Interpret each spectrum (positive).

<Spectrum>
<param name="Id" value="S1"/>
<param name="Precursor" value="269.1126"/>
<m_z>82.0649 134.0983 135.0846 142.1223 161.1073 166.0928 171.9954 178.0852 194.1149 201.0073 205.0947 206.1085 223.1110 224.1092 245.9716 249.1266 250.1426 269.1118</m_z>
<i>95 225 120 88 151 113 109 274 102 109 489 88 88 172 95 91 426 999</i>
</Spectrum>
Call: Best ion formula, uncertain: C12H17N2O5+. This scan alone may not settle the call. Observed at 104 s.

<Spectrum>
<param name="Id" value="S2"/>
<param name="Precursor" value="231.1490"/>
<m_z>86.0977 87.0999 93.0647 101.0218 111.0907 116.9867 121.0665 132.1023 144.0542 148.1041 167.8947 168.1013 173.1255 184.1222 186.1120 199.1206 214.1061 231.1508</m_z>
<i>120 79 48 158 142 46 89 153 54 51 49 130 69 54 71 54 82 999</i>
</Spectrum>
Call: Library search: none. No confident formula. Small ions: 111.0907 C6H11N2+. Observed at 143 s.

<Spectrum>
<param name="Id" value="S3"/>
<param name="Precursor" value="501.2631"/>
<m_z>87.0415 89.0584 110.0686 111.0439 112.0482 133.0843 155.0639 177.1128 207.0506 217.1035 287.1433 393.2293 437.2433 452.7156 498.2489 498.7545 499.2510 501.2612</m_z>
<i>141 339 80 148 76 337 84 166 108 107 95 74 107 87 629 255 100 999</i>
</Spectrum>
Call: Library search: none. No confident formula. Small ions: 111.0439 C6H7O2+. Observed at 158 s.

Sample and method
Organism: Homo sapiens
Instrument: maXis
Study design: Fecal samples from a twin cohort were analysed by untargeted LC-MS to find non-invasive biomarkers of disease severity in non-alcoholic fatty liver disease. Healthy participants are compared with people with liver cirrhosis.
Sample: clinical group: healthy; method: reverse phase C18, ESI positive, maXis II; extract: methanol-water (1:1); material: feces
Study: twin study
